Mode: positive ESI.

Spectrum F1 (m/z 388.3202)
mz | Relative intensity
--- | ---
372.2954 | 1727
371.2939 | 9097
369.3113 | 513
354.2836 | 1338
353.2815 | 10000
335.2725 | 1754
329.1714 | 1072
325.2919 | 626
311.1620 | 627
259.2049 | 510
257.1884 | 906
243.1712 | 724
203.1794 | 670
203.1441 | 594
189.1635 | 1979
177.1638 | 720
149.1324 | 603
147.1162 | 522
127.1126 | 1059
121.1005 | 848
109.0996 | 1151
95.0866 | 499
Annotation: Composition C25H42NO2+; not identified further. Eluted at 630 s.

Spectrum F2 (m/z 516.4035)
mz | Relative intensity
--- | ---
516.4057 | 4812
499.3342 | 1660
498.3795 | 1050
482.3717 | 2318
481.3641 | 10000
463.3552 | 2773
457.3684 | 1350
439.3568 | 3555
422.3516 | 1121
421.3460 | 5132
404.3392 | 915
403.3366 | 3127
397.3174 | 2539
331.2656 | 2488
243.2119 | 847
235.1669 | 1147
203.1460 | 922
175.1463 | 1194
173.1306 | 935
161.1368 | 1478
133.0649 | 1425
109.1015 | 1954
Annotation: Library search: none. No confident formula. Precursor loses H2O + NH3 to 481.3641. Small ions: 109.1015 C8H13+. Eluted at 631 s.

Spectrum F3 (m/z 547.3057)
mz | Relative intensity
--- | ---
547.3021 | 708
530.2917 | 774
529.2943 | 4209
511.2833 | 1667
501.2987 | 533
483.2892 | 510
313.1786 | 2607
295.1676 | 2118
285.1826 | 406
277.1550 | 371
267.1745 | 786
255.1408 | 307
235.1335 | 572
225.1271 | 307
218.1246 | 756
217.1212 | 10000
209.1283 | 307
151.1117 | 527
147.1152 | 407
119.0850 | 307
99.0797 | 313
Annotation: Best ion formula, uncertain: C34H43O6+. Eluted at 635 s.
Peak assignments: 547.3021 C34H43O6+ precursor; 529.2943 C34H41O5+; 511.2833 C34H39O4+; 501.2987 C33H41O4+; 483.2892 C33H39O3+; 313.1786 C20H25O3+; 295.1676 C20H23O2+; 267.1745 C19H23O+; 235.1335 C14H19O3+; 217.1212 C14H17O2+; 151.1117 C10H15O+

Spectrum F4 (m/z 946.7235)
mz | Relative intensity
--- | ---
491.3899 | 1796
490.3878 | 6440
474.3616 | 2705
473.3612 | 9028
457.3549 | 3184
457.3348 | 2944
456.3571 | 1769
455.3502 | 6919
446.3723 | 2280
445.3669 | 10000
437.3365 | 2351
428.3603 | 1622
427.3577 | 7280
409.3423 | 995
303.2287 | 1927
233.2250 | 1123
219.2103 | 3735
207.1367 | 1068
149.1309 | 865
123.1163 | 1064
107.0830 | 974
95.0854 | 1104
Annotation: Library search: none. No confident formula. Small ions: 95.0854 C7H11+. Eluted at 640 s.

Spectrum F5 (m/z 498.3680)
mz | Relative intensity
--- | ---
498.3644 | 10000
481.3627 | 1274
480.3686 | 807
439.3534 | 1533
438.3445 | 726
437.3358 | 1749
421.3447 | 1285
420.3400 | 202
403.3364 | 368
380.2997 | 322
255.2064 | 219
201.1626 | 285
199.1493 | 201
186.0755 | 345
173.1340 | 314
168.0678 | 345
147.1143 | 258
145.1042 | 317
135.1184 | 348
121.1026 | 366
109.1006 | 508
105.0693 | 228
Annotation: Best ion formula, uncertain: C32H49O4+. What was isolated is the M+1 isotope of that ion. Eluted at 647 s.

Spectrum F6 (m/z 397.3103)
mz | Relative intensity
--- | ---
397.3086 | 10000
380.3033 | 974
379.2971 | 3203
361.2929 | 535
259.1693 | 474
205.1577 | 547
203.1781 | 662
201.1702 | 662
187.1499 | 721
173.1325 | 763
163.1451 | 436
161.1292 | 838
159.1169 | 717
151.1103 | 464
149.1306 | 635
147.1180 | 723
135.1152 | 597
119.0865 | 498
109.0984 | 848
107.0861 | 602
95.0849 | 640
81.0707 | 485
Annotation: Composition C27H41O2+; not identified further. Eluted at 656 s.

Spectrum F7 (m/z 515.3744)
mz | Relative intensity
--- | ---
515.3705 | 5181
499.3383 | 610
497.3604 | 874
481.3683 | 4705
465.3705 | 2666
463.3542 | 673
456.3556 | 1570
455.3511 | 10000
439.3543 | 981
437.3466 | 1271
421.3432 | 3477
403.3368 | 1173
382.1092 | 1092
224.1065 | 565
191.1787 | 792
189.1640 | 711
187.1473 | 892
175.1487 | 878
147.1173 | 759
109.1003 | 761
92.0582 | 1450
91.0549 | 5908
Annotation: Ion C32H51O5+, likely [M+H]+ of C32H50O5; structure open. Eluted at 657 s.
Peak assignments: 515.3705 C32H51O5+ precursor; 497.3604 C32H49O4+; 455.3511 C30H47O3+; 403.3368 C30H43+; 191.1787 C14H23+; 189.1640 C14H21+; 187.1473 C14H19+; 109.1003 C8H13+; 91.0549 C7H7+

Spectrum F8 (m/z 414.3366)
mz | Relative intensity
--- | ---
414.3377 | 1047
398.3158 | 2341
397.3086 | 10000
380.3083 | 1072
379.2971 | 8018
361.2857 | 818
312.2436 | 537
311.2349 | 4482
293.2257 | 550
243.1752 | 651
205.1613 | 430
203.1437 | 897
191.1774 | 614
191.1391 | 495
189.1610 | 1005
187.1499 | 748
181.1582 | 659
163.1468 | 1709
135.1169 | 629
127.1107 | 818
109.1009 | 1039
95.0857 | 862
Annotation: Ion C27H44NO2+, likely [M+NH4]+ of C27H40O2; structure open. Eluted at 657 s.

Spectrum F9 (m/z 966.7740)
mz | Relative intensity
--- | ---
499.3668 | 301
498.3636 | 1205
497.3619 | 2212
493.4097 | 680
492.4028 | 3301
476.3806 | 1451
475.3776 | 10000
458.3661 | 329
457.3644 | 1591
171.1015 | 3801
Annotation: Ion C60H104NO8+, likely [2M+NH4]+ of C30H50O4; structure open. This ion alone may not settle the call. Eluted at 679 s.
Peak assignments: 497.3619 C32H49O4+; 493.4097 C27H57O7+; 492.4028 C30H54NO4+; 475.3776 C30H51O4+; 171.1015 C9H15O3+

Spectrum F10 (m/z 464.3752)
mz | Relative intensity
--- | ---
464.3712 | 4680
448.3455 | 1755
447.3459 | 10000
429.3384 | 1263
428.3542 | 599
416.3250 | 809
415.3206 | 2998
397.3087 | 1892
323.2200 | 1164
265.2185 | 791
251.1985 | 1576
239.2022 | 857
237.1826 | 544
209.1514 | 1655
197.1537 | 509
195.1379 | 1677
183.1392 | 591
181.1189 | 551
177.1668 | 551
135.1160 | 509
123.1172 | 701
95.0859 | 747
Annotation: Best ion formula, uncertain: C28H50NO4+. Eluted at 701 s.
Peak assignments: 464.3712 C28H50NO4+ precursor; 447.3459 C28H47O4+; 429.3384 C28H45O3+; 428.3542 C28H46NO2+; 415.3206 C27H43O3+; 397.3087 C27H41O2+; 323.2200 C19H31O4+; 197.1537 C12H21O2+; 195.1379 C12H19O2+; 95.0859 C7H11+

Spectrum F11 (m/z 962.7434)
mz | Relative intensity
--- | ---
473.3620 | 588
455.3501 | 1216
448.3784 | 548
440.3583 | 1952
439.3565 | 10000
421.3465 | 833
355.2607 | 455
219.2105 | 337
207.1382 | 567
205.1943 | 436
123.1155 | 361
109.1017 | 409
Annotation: Best ion formula, uncertain: C60H100NO8+. This ion alone may not settle the call. Eluted at 701 s.
Peak assignments: 473.3620 C30H49O4+; 455.3501 C30H47O3+; 448.3784 C28H50NO3+; 439.3565 C30H47O2+; 421.3465 C30H45O+; 207.1382 C13H19O2+; 205.1943 C15H25+; 109.1017 C8H13+

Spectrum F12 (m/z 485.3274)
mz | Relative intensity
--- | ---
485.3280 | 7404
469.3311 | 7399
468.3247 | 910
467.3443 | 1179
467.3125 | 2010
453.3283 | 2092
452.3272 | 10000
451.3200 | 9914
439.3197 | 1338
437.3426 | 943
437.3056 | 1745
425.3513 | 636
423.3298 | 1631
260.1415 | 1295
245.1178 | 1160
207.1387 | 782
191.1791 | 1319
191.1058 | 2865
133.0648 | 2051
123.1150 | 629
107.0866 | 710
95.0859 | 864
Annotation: Composition C30H45O5+; not identified further. Eluted at 710 s.

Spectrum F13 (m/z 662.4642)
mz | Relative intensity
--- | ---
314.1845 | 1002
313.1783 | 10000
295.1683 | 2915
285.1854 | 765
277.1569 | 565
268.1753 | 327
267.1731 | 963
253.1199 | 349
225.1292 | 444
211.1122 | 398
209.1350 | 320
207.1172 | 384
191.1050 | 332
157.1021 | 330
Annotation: Best ion formula, uncertain: C38H64NO8+. Eluted at 716 s.
Peak assignments: 313.1783 C20H25O3+; 295.1683 C20H23O2+; 285.1854 C19H25O2+; 267.1731 C19H23O+

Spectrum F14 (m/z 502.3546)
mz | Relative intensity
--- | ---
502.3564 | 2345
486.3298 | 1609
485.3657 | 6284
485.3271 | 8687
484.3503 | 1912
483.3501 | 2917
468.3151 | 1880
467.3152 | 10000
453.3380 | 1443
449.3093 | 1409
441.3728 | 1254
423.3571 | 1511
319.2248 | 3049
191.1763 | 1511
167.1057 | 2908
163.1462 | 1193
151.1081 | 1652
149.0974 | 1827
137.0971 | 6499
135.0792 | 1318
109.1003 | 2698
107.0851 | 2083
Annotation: Best ion formula, uncertain: C30H48NO5+. Eluted at 718 s.

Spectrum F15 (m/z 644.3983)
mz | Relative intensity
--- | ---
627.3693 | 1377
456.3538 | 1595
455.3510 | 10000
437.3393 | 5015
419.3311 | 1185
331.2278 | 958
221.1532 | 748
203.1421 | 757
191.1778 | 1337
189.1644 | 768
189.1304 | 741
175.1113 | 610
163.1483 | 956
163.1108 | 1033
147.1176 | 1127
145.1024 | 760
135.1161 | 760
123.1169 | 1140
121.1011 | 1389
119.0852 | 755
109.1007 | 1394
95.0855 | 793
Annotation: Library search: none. No confident formula. Precursor loses NH3 to 627.3693. Small ions: 119.0852 C9H11+, 109.1007 C8H13+, 95.0855 C7H11+. Eluted at 725 s.

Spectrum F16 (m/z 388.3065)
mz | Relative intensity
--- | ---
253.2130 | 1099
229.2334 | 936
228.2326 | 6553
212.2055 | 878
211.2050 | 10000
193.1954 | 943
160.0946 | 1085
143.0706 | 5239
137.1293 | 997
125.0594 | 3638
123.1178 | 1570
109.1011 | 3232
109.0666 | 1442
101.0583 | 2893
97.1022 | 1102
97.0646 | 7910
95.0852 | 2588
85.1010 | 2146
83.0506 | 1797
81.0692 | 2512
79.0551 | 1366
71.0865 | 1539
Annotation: Best ion formula, uncertain: C21H42NO5+. Eluted at 726 s.
Peak assignments: 228.2326 C14H30NO+; 211.2050 C14H27O+; 193.1954 C14H25+; 143.0706 C7H11O3+; 125.0594 C7H9O2+; 109.1011 C8H13+; 97.0646 C6H9O+; 95.0852 C7H11+; 85.1010 C6H13+; 81.0692 C6H9+; 79.0551 C6H7+

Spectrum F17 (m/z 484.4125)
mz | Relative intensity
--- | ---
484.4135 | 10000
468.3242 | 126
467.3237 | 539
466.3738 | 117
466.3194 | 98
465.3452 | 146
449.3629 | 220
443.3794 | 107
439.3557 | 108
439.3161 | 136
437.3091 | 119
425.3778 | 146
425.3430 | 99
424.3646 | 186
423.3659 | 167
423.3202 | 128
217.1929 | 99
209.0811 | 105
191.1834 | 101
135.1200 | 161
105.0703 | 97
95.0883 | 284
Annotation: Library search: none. No confident formula. Precursor loses C2H7N to 439.3557. Small ions: 105.0703 C8H9+. Eluted at 730 s.

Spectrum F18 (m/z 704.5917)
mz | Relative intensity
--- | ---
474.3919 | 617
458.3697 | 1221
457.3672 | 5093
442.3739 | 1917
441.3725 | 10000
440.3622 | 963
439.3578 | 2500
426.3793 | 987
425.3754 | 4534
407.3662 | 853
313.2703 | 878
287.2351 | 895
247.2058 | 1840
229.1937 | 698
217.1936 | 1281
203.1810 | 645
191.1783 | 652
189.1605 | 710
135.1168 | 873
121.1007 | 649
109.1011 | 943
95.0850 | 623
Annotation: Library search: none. No confident formula. Small ions: 109.1011 C8H13+, 95.0850 C7H11+. Eluted at 732 s.

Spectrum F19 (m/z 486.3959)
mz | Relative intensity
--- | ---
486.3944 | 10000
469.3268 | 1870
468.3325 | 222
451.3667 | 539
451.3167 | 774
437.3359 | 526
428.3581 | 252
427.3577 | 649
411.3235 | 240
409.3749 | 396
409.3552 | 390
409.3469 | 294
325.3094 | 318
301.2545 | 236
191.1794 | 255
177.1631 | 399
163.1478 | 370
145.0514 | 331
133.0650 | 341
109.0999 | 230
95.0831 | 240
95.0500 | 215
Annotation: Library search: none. No confident formula. Eluted at 733 s.

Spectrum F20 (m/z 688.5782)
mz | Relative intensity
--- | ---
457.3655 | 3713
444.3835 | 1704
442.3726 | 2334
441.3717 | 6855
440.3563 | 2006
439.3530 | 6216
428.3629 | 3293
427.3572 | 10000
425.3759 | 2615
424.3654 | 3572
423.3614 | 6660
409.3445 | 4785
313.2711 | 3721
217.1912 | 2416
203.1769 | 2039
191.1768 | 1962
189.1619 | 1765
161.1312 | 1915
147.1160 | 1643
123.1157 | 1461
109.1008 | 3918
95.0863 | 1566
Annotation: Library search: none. No confident formula. Small ions: 109.1008 C8H13+, 95.0863 C7H11+. Eluted at 740 s.

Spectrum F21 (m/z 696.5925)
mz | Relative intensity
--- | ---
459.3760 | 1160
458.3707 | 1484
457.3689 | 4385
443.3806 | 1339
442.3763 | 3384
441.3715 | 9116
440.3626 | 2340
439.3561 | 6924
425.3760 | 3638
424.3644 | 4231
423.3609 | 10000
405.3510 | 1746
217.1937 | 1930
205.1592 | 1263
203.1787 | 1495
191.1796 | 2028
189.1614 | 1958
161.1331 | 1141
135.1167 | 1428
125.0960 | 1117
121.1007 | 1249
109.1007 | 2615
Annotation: Best ion formula, uncertain: C45H78NO4+. Eluted at 740 s.
Peak assignments: 457.3689 C30H49O3+; 441.3715 C30H49O2+; 440.3626 C30H48O2+•; 439.3561 C30H47O2+; 425.3760 C30H49O+; 423.3609 C30H47O+; 405.3510 C30H45+; 205.1592 C14H21O+; 203.1787 C15H23+; 191.1796 C14H23+; 125.0960 C8H13O+; 109.1007 C8H13+

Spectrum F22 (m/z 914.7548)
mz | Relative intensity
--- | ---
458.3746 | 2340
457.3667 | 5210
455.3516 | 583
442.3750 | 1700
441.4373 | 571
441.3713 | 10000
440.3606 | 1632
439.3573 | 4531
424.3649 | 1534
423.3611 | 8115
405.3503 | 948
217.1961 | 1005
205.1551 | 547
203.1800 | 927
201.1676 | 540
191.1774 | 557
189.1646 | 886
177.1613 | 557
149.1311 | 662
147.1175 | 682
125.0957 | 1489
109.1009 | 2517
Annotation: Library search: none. No confident formula. Small ions: 109.1009 C8H13+. Eluted at 742 s.

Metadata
Source given for the study: eudicotyledons
MS platform: Maxis II q-TOF
Preparation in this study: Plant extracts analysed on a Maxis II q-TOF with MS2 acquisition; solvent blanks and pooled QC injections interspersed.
Study: Various plant parts
Tags: Euphorbia, LC-MS
MassIVE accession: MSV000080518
